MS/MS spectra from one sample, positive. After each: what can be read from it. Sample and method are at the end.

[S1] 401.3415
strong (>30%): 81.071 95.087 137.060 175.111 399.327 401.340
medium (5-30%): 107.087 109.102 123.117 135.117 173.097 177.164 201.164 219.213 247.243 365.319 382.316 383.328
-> Ion formula C27H45O2+; adduct and structure open. Class: Steroids and steroid derivatives. Retention 9.6 min.
Peak assignments: m/z 401.340 C27H45O2+ precursor | m/z 383.328 C27H43O+ loss of H2O | m/z 365.319 C27H41+ loss of 2 H2O | m/z 247.243 C18H31+ | m/z 201.164 C15H21+ | m/z 177.164 C13H21+ | m/z 175.111 C12H15O+ | m/z 173.097 C12H13O+ | m/z 137.060 C8H9O2+ | m/z 135.117 C10H15+ | m/z 123.117 C9H15+ | m/z 109.102 C8H13+ | m/z 107.087 C8H11+ | m/z 95.087 C7H11+ | m/z 81.071 C6H9+

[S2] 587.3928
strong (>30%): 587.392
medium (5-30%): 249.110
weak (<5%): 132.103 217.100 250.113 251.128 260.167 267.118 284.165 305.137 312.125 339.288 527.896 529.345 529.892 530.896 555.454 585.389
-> Tentative composition C33H56NaO7+. This scan alone may not settle the call. Retention 9.7 min.

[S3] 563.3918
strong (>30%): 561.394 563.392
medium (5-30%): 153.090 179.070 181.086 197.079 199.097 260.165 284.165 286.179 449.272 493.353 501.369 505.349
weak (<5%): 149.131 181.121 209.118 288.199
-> Unknown. Retention 9.7 min.

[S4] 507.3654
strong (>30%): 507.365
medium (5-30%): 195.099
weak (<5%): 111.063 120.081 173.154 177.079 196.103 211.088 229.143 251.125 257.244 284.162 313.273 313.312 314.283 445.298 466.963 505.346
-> Tentative composition C28H52NaO6+. Retention 9.7 min.
Peak assignments: m/z 507.365 C28H52NaO6+ precursor | m/z 313.312 C20H41O2+ | m/z 313.273 C19H37O3+ | m/z 251.125 C12H20NaO4+ | m/z 229.143 C12H21O4+ | m/z 195.099 C9H16NaO3+ | m/z 173.154 C10H21O2+

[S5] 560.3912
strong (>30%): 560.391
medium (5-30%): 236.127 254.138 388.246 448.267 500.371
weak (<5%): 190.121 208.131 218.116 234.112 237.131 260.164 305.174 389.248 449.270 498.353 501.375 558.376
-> Ion C31H55NNaO6+, likely [M+Na]+ of C31H55NO6; structure open. Retention 9.8 min.
Peak assignments: m/z 560.391 C31H55NNaO6+ precursor | m/z 500.371 C29H51NNaO4+ loss of C2H4O2 | m/z 498.353 C29H49NNaO4+ loss of C2H6O2 | m/z 448.267 C23H39NNaO6+ | m/z 388.246 C21H35NNaO4+ | m/z 208.131 C10H19NNaO2+

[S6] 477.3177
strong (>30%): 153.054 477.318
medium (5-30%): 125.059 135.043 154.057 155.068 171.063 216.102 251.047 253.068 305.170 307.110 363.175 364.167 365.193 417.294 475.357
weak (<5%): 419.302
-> Ion C26H46NaO6+, likely [M+Na]+ of C26H46O6; structure open. This scan alone may not settle the call. Retention 9.8 min.
Peak assignments: m/z 477.318 C26H46NaO6+ precursor | m/z 417.294 C24H42NaO4+ loss of C2H4O2 | m/z 365.193 C18H30NaO6+ | m/z 363.175 C18H28NaO6+ | m/z 305.170 C16H26NaO4+ | m/z 253.068 C10H14NaO6+ | m/z 171.063 C6H12NaO4+ | m/z 155.068 C6H12NaO3+ | m/z 153.054 C8H9O3+ | m/z 135.043 C8H7O2+ | m/z 125.059 C7H9O2+

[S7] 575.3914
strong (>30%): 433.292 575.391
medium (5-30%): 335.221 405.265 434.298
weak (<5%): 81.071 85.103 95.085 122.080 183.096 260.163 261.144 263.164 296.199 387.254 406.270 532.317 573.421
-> Fragments with one fitting formula: 95.085 C7H11+, 81.071 C6H9+. Retention 9.8 min.

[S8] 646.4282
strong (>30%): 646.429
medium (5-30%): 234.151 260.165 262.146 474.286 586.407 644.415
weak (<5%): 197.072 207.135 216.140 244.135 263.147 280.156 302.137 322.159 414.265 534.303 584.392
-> Tentative composition C35H61NNaO8+. This scan alone may not settle the call. Retention 9.8 min.
Peak assignments: m/z 646.429 C35H61NNaO8+ precursor | m/z 586.407 C33H57NNaO6+ loss of C2H4O2 | m/z 534.303 C27H45NNaO8+ | m/z 474.286 C25H41NNaO6+ | m/z 414.265 C23H37NNaO4+ | m/z 280.156 C15H22NO4+ | m/z 262.146 C15H20NO3+ | m/z 260.165 C16H22NO2+ | m/z 234.151 C14H20NO2+ | m/z 207.135 C11H20NaO2+

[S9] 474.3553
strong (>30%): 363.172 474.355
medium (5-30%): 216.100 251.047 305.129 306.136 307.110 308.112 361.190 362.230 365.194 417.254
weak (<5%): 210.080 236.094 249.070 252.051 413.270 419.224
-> Tentative composition C29H48NO4+. This scan alone may not settle the call. Retention 9.8 min.

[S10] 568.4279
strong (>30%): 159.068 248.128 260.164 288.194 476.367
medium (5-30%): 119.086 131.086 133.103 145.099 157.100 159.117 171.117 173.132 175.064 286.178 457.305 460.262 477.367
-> Precursor loses C3H9NO2 to 477.367. Fragments with one fitting formula: 171.117 C13H15+, 159.117 C12H15+, 131.086 C10H11+, 119.086 C9H11+. Retention 9.9 min.

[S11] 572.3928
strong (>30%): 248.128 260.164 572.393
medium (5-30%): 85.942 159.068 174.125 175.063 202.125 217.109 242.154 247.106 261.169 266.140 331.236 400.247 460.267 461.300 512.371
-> Ranked ion formulas (unconfirmed): C34H54NO6+ (87% of fragment height). Under C34H54NO6+: fragment formulas: 512.371 C32H50NO4+, 460.267 C26H38NO6+, 400.247 C24H34NO4+, 266.140 C14H20NO4+, 260.164 C16H22NO2+, 248.128 C14H18NO3+, 242.154 C16H20NO+. Precursor loses C2H4O2 to 512.371. Retention 9.9 min.

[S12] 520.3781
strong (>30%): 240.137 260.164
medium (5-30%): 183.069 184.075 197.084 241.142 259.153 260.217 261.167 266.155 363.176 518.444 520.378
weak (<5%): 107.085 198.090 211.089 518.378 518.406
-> Ranked ion formulas (unconfirmed): C27H55NO6P+ (79% of fragment height). Retention 9.9 min.

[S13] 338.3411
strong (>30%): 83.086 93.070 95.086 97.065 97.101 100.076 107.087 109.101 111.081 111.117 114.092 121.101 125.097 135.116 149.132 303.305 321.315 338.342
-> Ion C22H44NO+, likely [M+H]+ of C22H43NO; structure open. Class: Fatty Acyls. Retention 10.0 min.
Peak assignments: m/z 338.342 C22H44NO+ precursor | m/z 321.315 C22H41O+ loss of NH3 | m/z 303.305 C22H39+ loss of H2O + NH3 | m/z 149.132 C11H17+ | m/z 135.116 C10H15+ | m/z 121.101 C9H13+ | m/z 114.092 C6H12NO+ | m/z 111.117 C8H15+ | m/z 111.081 C7H11O+ | m/z 109.101 C8H13+ | m/z 107.087 C8H11+ | m/z 100.076 C5H10NO+ | m/z 97.101 C7H13+ | m/z 97.065 C6H9O+ | m/z 95.086 C7H11+ | m/z 93.070 C7H9+ | m/z 83.086 C6H11+

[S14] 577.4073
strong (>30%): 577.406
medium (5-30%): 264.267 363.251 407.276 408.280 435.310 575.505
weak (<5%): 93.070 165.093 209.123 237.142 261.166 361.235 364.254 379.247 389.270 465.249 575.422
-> Fragments with one fitting formula: 93.070 C7H9+. Retention 10.0 min.

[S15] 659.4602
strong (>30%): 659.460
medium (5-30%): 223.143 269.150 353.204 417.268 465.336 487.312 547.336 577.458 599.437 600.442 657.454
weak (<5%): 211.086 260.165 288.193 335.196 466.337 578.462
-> Ion C36H64N2NaO7+, likely [M+Na]+ of C36H64N2O7; structure open. Retention 10.0 min.
Peak assignments: m/z 599.437 C34H60N2NaO5+ loss of C2H4O2 | m/z 547.336 C28H48N2NaO7+ | m/z 487.312 C26H44N2NaO5+ | m/z 288.193 C16H27NNaO2+ | m/z 260.165 C16H22NO2+

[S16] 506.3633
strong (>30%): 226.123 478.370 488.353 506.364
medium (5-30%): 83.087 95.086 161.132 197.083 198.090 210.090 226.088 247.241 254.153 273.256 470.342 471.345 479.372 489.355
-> Precursor loses H2O to 488.353, CO to 478.370, 2 H2O to 470.342. Fragments with one fitting formula: 161.132 C12H17+, 95.086 C7H11+, 83.087 C6H11+. Retention 10.1 min.

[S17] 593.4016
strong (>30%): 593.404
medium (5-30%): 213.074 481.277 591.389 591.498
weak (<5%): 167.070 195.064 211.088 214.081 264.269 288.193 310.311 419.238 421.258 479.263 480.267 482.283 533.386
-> Ion C32H58NaO8+, likely [M+Na]+ of C32H58O8; structure open. Retention 10.1 min.
Peak assignments: m/z 593.404 C32H58NaO8+ precursor | m/z 533.386 C32H53O6+ loss of H5NaO2 | m/z 481.277 C24H42NaO8+ | m/z 479.263 C24H40NaO8+ | m/z 421.258 C22H38NaO6+ | m/z 419.238 C22H36NaO6+ | m/z 195.064 C10H11O4+ | m/z 167.070 C9H11O3+
Structure candidates for C32H58O8 [M+Na]+, most likely first: 0.40 tris(2-ethylhexyl) 2-acetyloxypropane-1,2,3-tricarboxylate, CCCCC(CC)COC(=O)CC(CC(=O)OCC(CC)CCCC)(OC(C)=O)C(=O)OCC(CC)CCCC | 0.60 other

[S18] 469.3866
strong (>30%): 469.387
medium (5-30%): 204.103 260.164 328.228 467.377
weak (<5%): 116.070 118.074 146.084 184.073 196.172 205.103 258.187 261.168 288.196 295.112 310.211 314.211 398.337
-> Fragments with one fitting formula: 116.070 C5H10NO2+. Retention 10.2 min.

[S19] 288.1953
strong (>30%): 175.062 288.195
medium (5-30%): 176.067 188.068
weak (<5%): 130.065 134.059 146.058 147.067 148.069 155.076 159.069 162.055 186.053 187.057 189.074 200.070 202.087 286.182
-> Ion formula C18H26NO2+; adduct and structure open. This scan alone may not settle the call. Retention 10.2 min.
Peak assignments: m/z 288.195 C18H26NO2+ precursor | m/z 202.087 C12H12NO2+ loss of C6H14 | m/z 162.055 C9H8NO2+ | m/z 130.065 C9H8N+

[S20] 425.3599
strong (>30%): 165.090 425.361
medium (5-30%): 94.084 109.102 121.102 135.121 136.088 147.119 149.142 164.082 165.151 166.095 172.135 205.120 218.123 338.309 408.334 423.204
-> Tentative composition C26H49O4+. This scan alone may not settle the call. Retention 10.2 min.
Peak assignments: m/z 425.361 C26H49O4+ precursor | m/z 165.090 C10H13O2+ | m/z 121.102 C9H13+ | m/z 109.102 C8H13+

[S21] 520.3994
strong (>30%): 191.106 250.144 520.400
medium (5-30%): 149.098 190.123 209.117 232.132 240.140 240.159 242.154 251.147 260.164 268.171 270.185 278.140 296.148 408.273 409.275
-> Tentative composition C28H58NO5S+. This scan alone may not settle the call. Retention 10.2 min.

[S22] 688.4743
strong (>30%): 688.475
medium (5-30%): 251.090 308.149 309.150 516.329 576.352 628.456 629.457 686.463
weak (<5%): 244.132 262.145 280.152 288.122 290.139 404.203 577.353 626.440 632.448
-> Ranked ion formulas (unconfirmed): C33H71NO11P+ (100% of fragment height). Precursor loses C2H4O2 to 628.456. Retention 10.3 min.

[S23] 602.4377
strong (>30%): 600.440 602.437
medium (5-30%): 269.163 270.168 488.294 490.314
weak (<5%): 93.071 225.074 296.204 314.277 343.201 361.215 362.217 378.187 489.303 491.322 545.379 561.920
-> Tentative composition C34H61NNaO6+. This scan alone may not settle the call. Retention 10.3 min.
Peak assignments: m/z 602.437 C34H61NNaO6+ precursor | m/z 545.379 C31H54NaO6+ loss of C3H7N | m/z 490.314 C26H45NNaO6+ | m/z 488.294 C26H43NNaO6+ | m/z 378.187 C18H29NNaO6+ | m/z 296.204 C13H30NO6+ | m/z 93.071 C7H9+

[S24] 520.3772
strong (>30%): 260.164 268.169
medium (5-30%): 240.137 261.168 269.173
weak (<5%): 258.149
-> Tentative composition C32H51NNaO3+. Another ion of the same compound would help confirm this. Retention 10.3 min.
Peak assignments: m/z 268.169 C18H22NO+ | m/z 258.149 C16H20NO2+

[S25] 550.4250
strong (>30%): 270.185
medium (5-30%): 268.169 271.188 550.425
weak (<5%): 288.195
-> Tentative composition C36H56NO3+. Retention 10.3 min.
Peak assignments: m/z 550.425 C36H56NO3+ precursor | m/z 270.185 C18H24NO+ | m/z 268.169 C18H22NO+
Structure candidates for C36H55NO3 [M+H]+, most likely first: 0.11 CCCCCC=CCC=CCCCCCCCC(=O)OCCCCCCCCCc1cc(=O)c2ccccc2[nH]1 (in silico) | 0.89 other

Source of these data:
Source: Pseudomonas aeruginosa
MS platform: impact
Setting: static 24-well plate, 37 C
Medium: Romling artificial sputum medium
Porcine gastric mucin % w/v: 0.5
Strain: PAO1
Time: 72 h
Dataset: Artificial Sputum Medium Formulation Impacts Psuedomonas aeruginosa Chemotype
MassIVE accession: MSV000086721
